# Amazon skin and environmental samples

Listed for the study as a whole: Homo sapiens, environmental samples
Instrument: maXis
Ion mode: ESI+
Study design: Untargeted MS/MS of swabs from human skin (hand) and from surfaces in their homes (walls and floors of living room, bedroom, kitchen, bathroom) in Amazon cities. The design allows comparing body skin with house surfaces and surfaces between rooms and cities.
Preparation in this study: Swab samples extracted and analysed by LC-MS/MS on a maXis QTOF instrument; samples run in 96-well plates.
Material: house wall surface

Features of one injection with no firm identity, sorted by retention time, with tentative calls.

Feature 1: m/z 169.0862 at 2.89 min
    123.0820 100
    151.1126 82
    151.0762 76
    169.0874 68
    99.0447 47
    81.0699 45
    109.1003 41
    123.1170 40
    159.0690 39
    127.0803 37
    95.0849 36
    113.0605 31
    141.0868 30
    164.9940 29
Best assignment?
Mass differences fit H2O to 151.0762, C2H2O3 to 95.0849. Fragments: 151.0762 C9H11O2+, 113.0605 C6H9O2+, 99.0447 C5H7O2+, 95.0849 C7H11+, 81.0699 C6H9+. Ion formula C9H13O3+; adduct and structure open.

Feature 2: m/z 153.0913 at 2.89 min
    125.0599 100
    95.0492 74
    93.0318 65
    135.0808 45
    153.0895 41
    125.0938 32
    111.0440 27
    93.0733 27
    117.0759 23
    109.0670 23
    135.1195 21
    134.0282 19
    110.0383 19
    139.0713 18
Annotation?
Mass differences fit H2O to 135.0808, C2H4 to 125.0599, C3H6 to 111.0440. Fragment formulas: 135.0808 C9H11O+, 125.0599 C7H9O2+, 111.0440 C6H7O2+, 95.0492 C6H7O+. Ion formula C9H13O2+; adduct and structure open.

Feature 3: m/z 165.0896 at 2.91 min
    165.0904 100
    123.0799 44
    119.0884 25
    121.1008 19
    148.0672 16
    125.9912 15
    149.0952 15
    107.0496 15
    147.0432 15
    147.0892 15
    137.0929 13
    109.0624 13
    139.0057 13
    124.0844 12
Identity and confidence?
Mass differences fit C2H2O to 123.0799, CO2 to 121.1008. Fragments with one fitting formula: 121.1008 C9H13+, 107.0496 C7H7O+.

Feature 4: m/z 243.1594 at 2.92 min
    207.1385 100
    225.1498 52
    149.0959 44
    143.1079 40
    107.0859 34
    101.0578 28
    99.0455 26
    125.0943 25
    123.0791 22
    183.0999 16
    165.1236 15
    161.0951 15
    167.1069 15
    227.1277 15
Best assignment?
Mass differences fit 2 H2O to 207.1385. Ion formula C13H23O4+; adduct and structure open. This scan alone may not settle the call.

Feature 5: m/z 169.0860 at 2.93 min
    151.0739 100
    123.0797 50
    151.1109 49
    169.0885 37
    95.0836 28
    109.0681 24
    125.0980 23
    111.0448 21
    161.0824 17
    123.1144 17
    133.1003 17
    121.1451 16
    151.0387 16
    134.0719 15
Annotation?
Mass differences fit CH2O2 to 123.0797. Ion formula C9H13O3+; adduct and structure open.

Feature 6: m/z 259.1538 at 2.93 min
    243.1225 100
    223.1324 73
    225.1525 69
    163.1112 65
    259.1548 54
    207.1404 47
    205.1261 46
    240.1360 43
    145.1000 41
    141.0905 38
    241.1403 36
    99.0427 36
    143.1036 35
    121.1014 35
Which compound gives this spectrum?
Mass differences fit 2 H2O to 223.1324. Assigned ions: 243.1225 C12H19O5+, 223.1324 C13H19O3+. Tentative composition C13H23O5+.

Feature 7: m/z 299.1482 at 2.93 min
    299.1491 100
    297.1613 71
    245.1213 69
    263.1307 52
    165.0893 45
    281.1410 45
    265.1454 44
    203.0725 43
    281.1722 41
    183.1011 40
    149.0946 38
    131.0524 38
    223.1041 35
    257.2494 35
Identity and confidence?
Tentative composition C15H23O6+. This scan alone may not settle the call. Some main peaks are unassigned, so the spectrum may be mixed.

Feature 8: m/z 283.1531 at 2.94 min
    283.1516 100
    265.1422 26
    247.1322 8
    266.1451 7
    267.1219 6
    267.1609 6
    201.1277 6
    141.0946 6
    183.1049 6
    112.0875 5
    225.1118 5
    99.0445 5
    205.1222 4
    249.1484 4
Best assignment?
Mass differences fit H2O to 265.1422, 2 H2O to 247.1322. Formula candidates: C15H23O5+ 0.79. The first would be C15H22O5 as [M+H]+. Assuming C15H23O5+: peaks explained: 267.1219 C14H19O5+, 265.1422 C15H21O4+, 247.1322 C15H19O3+, 201.1277 C14H17O+.

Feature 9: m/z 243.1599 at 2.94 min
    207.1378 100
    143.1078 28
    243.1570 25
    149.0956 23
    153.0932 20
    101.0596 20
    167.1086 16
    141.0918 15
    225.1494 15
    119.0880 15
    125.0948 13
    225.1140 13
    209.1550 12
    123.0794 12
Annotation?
Mass differences fit H2O to 225.1494, 2 H2O to 207.1378. Ion formula C13H23O4+; adduct and structure open. This scan alone may not settle the call.

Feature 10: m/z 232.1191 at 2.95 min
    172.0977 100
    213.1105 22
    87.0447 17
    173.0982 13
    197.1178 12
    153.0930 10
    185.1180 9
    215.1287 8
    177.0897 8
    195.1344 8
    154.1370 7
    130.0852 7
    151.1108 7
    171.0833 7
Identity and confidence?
Mass differences fit C2H4O2 to 172.0977. Assigned ions: 172.0977 C8H14NO3+, 87.0447 C4H7O2+. Tentative composition C10H18NO5+.
Candidates for C10H17NO5 [M+H]+, with the chance of each: 0.13 2-[acetyl(2-acetyloxyethyl)amino]ethyl acetate, CC(=O)OCCN(CCOC(C)=O)C(C)=O; 0.87 not listed

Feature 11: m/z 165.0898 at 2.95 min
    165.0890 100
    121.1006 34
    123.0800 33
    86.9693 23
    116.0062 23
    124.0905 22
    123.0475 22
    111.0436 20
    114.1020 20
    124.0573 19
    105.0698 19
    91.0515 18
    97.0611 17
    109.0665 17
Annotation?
Mass differences fit C2H2O to 123.0800, CO2 to 121.1006. Fragments with one fitting formula: 121.1006 C9H13+, 114.1020 C5H12N3+, 105.0698 C8H9+.

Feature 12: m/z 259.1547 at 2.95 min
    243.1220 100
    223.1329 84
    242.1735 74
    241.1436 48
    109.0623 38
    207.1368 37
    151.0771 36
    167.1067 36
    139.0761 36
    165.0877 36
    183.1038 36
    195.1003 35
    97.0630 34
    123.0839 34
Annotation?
Mass differences fit H2O to 241.1436, 2 H2O to 223.1329. Fragment formulas: 243.1220 C12H19O5+, 223.1329 C13H19O3+. Ion C13H23O5+, likely [M+H]+ of C13H22O5; structure open.

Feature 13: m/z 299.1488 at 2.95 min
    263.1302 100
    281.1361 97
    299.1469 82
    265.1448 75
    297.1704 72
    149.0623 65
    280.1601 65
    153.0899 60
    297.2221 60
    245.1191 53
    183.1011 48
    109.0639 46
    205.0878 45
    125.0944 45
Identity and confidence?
Mass differences fit C6H10O4 to 153.0899. Tentative composition C15H23O6+. This scan alone may not settle the call.

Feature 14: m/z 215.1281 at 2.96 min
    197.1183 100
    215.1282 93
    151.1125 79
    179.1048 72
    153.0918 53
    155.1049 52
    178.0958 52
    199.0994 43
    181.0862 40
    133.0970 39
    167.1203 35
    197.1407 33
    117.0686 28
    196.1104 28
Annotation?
Mass differences fit H2O to 197.1183, CH2O2 + H2O to 151.1125. Assigned ions: 197.1183 C11H17O3+, 181.0862 C10H13O3+, 153.0918 C9H13O2+, 151.1125 C10H15O+. Tentative composition C11H19O4+. Some main peaks are unassigned, so the spectrum may be mixed.

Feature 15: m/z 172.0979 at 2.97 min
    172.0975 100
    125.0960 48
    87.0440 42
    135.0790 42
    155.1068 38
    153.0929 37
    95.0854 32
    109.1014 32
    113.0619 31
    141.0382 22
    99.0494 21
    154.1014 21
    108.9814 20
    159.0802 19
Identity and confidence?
Ion formula C8H14NO3+; adduct and structure open. This scan alone may not settle the call. Some main peaks are unassigned, so the spectrum may be mixed.

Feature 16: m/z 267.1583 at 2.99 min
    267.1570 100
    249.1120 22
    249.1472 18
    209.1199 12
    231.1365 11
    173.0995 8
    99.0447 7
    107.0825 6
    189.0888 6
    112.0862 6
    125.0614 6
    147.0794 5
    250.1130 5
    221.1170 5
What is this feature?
Mass differences fit H2O to 249.1472, 2 H2O to 231.1365, C2H6O to 221.1170. Fragments with one fitting formula: 112.0862 C5H10N3+, 99.0447 C5H7O2+.

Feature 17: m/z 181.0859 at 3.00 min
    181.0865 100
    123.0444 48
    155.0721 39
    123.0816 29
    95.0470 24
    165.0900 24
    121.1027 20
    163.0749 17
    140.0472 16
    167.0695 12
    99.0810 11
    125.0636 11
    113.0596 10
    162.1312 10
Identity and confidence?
Mass differences fit H2O to 163.0749. Fragment formulas: 167.0695 C9H11O3+, 163.0749 C10H11O2+, 123.0444 C7H7O2+. Ion C10H13O3+, likely [M+H]+ of C10H12O3; structure open.

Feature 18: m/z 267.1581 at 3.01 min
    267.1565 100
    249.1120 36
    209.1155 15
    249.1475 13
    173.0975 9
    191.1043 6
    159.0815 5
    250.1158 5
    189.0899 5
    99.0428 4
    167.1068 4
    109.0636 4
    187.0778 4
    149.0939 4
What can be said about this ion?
Mass differences fit H2O to 249.1475.

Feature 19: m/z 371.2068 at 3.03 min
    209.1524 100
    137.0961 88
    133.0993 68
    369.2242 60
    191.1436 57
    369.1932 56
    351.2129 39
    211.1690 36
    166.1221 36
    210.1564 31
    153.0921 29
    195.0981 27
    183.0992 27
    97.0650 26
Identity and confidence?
Mass differences fit C6H10O5 to 209.1524, C6H12O6 to 191.1436. Assigned ions: 211.1690 C13H23O2+, 209.1524 C13H21O2+, 191.1436 C13H19O+, 137.0961 C9H13O+. Tentative composition C19H31O7+.

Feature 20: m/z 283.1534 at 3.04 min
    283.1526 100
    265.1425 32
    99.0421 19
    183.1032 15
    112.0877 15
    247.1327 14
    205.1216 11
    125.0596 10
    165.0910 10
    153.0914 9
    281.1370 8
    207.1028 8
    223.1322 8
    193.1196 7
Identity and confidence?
Mass differences fit H2O to 265.1425, 2 H2O to 247.1327, C2H4O2 to 223.1322. Main product ions: 265.1425 C15H21O4+, 247.1327 C15H19O3+, 205.1216 C13H17O2+, 125.0596 C7H9O2+. Ion C15H23O5+, likely [M+H]+ of C15H22O5; structure open.
Candidates for C15H22O5 [M+H]+, with the chance of each: 0.45 artemisinin, CC1CCC2C(C)C(=O)OC3OC4(C)CCC1C32OO4; 0.11 CC1CCC2C(C=O)COC3OC4(C)CCC1C32OO4; 0.06 CC1COC2OC3(C)CCC4C(C)C(=O)CC1C24OO3; 0.04 CC1CCC2C(C)C(=O)OC3OC(C)C4CC1C32OO4; 0.34 not listed

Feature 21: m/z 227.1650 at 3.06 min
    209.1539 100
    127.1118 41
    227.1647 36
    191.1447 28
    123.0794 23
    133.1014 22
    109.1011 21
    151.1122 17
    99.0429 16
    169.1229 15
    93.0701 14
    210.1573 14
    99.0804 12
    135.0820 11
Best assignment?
Mass differences fit H2O to 209.1539, 2 H2O to 191.1447. Main product ions: 209.1539 C13H21O2+, 127.1118 C8H15O+. Ion C13H23O3+, likely [M+H]+ of C13H22O3; structure open.
Candidates for C13H22O3 [M+H]+, with the chance of each: 0.19 6,6-dimethyl-2,5,10-undecanetrione, CC(=O)CCCC(C)(C)C(=O)CCC(C)=O; 0.81 not listed

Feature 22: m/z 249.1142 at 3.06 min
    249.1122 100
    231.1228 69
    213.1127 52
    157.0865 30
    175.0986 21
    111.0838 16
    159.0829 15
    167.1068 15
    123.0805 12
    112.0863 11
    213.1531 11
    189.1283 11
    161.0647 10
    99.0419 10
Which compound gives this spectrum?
Ion formula C14H17O4+; adduct and structure open. This scan alone may not settle the call.

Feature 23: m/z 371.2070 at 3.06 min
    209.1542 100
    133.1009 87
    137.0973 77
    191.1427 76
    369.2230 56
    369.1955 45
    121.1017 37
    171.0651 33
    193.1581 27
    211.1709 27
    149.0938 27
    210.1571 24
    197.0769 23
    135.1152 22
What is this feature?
Mass differences fit C6H10O5 to 209.1542, C6H12O6 to 191.1427. Peaks explained: 209.1542 C13H21O2+, 191.1427 C13H19O+, 133.1009 C10H13+. Ion formula C19H31O7+; adduct and structure open.

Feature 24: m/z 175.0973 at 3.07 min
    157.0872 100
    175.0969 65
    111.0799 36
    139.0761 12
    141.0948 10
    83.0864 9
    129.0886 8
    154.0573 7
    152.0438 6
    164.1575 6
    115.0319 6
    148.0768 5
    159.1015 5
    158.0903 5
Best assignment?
Mass differences fit H2O to 157.0872, 2 H2O to 139.0761, CH2O2 + H2O to 111.0799. Main product ions: 139.0761 C8H11O2+, 111.0799 C7H11O+, 83.0864 C6H11+. Ion C8H15O4+, likely [M+H]+ of C8H14O4; structure open.

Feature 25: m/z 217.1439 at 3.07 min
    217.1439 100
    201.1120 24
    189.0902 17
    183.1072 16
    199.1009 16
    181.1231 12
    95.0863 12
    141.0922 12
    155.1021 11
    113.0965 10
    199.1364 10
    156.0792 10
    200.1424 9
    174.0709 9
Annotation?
Mass differences fit 2 H2O to 181.1231. Peaks explained: 201.1120 C10H17O4+, 181.1231 C11H17O2+, 95.0863 C7H11+. Tentative composition C11H21O4+.

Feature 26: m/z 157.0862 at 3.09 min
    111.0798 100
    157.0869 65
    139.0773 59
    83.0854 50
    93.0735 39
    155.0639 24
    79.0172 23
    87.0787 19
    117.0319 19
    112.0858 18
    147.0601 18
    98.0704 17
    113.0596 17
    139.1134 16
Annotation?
Mass differences fit CH2O2 to 111.0798, C2H2O3 to 83.0854. Fragment formulas: 113.0596 C6H9O2+, 111.0798 C7H11O+, 83.0854 C6H11+, 79.0172 C5H3O+. Ion formula C8H13O3+; adduct and structure open.

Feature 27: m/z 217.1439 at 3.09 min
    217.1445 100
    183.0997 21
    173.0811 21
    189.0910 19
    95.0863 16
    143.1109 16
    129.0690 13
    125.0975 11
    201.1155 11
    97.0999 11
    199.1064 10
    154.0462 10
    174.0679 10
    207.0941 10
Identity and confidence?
Peaks explained: 173.0811 C8H13O4+, 129.0690 C10H9+, 95.0863 C7H11+. Tentative composition C11H21O4+.

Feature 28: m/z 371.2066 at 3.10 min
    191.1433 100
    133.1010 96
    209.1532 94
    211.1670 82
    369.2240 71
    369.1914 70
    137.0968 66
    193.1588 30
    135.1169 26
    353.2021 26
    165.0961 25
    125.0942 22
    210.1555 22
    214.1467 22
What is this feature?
Mass differences fit C6H10O5 to 209.1532, C6H12O6 to 191.1433. Assigned ions: 191.1433 C13H19O+, 133.1010 C10H13+. Ion formula C19H31O7+; adduct and structure open.

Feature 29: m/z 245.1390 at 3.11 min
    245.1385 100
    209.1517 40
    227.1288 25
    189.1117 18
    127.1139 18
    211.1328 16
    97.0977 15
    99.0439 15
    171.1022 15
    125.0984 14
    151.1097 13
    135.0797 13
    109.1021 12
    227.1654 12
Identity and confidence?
Mass differences fit H2O to 227.1288. Tentative composition C12H21O5+. This scan alone may not settle the call.
